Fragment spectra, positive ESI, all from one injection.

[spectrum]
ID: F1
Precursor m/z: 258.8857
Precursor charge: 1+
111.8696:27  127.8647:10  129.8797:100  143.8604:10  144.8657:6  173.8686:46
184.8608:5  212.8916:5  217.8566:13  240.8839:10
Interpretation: Reads as inorganic or metal-containing ion. Observed at 1147 s.

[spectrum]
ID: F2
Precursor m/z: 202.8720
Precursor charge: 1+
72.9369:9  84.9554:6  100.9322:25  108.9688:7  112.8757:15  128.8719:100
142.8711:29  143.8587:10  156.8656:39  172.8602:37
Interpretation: Reads as inorganic or metal-containing ion. Observed at 1148 s.

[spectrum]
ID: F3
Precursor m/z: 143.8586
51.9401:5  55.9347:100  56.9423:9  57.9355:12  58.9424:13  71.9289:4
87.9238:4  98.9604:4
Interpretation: Reads as inorganic or metal-containing ion. Observed at 1148 s.

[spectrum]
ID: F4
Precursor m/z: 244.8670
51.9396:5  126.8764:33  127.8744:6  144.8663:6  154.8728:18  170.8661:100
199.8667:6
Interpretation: Reads as inorganic or metal-containing ion. Observed at 1150 s.

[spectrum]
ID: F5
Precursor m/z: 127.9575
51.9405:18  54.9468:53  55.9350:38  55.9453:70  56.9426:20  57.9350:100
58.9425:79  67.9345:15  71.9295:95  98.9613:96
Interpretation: Reads as inorganic or metal-containing ion. Observed at 1152 s.

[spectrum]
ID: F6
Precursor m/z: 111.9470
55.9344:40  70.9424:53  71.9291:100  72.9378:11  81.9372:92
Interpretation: Reads as inorganic or metal-containing ion. Observed at 1152 s.

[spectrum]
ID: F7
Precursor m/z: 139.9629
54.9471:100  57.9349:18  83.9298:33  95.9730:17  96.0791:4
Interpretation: Reads as inorganic or metal-containing ion. Observed at 1153 s.

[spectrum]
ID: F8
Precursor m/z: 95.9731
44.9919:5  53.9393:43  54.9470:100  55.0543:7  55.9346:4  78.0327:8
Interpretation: Reads as inorganic or metal-containing ion. Observed at 1154 s.

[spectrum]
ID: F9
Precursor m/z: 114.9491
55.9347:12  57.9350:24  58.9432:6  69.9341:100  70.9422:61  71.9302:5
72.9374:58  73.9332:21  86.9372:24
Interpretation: Reads as inorganic or metal-containing ion. Observed at 1155 s.

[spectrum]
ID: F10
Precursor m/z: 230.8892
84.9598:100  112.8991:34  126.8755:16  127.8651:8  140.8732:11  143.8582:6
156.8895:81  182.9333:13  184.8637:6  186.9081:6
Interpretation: Reads as inorganic or metal-containing ion. Observed at 1157 s.

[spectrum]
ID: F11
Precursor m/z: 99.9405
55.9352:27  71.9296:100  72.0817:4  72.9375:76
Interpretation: Reads as inorganic or metal-containing ion. Observed at 1158 s.

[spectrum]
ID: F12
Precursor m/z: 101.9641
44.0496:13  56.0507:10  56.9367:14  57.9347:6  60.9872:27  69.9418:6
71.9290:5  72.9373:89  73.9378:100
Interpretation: Reads as inorganic or metal-containing ion. Observed at 1159 s.

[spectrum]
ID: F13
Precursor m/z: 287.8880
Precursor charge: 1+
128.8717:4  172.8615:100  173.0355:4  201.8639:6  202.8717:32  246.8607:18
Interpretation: Reads as inorganic or metal-containing ion. Observed at 1160 s.

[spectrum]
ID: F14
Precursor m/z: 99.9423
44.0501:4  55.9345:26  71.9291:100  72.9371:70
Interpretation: Reads as inorganic or metal-containing ion. Observed at 1164 s.

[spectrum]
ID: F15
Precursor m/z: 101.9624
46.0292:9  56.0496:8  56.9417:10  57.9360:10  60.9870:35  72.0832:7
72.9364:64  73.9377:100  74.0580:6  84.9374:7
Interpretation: Reads as inorganic or metal-containing ion. Observed at 1164 s.

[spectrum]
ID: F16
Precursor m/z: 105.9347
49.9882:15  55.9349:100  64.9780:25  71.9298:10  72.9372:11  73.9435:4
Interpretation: Reads as inorganic or metal-containing ion. Observed at 1167 s.

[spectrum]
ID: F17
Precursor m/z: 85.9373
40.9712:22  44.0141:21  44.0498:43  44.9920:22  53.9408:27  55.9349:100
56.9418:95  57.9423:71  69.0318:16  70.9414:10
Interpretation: Losses from the precursor: CO to 57.9423. Observed at 1169 s.

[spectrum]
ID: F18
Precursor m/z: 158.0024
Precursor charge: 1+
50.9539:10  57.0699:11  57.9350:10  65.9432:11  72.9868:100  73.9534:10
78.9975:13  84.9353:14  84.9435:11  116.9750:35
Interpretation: Reads as inorganic or metal-containing ion. Observed at 1173 s.

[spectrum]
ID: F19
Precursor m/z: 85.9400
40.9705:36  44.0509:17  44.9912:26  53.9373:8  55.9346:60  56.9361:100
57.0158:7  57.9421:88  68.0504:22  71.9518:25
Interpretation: Reads as inorganic or metal-containing ion. Observed at 1178 s.

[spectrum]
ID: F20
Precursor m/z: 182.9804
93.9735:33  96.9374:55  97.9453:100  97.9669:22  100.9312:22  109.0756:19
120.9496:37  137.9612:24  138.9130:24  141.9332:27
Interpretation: Reads as inorganic or metal-containing ion. Observed at 1179 s.

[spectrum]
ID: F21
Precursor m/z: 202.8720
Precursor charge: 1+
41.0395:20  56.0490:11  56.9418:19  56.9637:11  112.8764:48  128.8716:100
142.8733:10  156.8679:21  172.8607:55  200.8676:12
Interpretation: Reads as inorganic or metal-containing ion. Observed at 1183 s.

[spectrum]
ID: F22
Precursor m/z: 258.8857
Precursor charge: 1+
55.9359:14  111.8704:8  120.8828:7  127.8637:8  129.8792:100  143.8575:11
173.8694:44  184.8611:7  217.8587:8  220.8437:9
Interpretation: Reads as inorganic or metal-containing ion. Observed at 1186 s.

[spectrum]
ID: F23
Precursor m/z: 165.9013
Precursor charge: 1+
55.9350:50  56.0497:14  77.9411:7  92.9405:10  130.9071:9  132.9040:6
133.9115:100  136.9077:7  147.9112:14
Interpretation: Reads as inorganic or metal-containing ion. Observed at 1187 s.

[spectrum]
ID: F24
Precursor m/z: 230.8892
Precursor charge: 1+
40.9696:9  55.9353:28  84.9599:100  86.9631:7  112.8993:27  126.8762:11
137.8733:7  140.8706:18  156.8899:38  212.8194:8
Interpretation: Reads as inorganic or metal-containing ion. Observed at 1190 s.

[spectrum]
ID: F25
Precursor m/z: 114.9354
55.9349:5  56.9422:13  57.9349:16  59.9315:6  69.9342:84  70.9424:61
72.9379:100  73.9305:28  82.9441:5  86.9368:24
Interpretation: Reads as inorganic or metal-containing ion. Observed at 1191 s.

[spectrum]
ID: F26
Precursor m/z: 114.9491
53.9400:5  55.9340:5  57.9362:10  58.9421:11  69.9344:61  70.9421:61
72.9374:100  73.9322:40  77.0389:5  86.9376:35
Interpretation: Reads as inorganic or metal-containing ion. Observed at 1192 s.

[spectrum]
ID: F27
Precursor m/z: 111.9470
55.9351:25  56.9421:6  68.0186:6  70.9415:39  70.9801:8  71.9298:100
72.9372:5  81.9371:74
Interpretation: Reads as inorganic or metal-containing ion. Observed at 1193 s.

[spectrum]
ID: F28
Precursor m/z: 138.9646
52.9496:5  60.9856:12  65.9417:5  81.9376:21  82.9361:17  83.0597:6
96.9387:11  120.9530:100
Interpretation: Reads as inorganic or metal-containing ion. Observed at 1193 s.

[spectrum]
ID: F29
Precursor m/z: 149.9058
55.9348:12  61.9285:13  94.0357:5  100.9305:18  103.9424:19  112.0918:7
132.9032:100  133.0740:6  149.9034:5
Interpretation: Reads as inorganic or metal-containing ion. Observed at 1194 s.

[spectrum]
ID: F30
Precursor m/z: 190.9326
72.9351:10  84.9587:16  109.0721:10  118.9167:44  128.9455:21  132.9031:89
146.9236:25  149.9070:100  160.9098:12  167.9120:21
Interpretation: Reads as inorganic or metal-containing ion. Observed at 1195 s.

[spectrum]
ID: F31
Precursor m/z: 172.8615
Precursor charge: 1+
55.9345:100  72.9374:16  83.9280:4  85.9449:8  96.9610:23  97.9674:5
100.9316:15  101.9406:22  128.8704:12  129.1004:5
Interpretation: Reads as inorganic or metal-containing ion. Observed at 1195 s.

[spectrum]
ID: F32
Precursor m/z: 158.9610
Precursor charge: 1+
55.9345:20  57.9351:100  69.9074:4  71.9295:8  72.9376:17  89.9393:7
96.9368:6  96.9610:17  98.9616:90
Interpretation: Reads as inorganic or metal-containing ion. Observed at 1197 s.

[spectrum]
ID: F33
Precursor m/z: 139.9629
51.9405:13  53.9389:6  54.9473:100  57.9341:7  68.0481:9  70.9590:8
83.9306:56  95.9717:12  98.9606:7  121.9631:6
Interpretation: Reads as inorganic or metal-containing ion. Observed at 1197 s.

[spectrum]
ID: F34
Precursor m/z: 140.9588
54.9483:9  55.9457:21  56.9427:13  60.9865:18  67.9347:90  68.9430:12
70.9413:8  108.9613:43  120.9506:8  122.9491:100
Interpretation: Reads as inorganic or metal-containing ion. Observed at 1199 s.

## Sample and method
Organism or sample type: Homo sapiens
MS platform: 6545 Q-TOF LC/MS
Study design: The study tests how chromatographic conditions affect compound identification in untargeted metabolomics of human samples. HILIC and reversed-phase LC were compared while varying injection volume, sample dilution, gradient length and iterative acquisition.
Method: reversed-phase LC
Dose: 5 uL injection
Title: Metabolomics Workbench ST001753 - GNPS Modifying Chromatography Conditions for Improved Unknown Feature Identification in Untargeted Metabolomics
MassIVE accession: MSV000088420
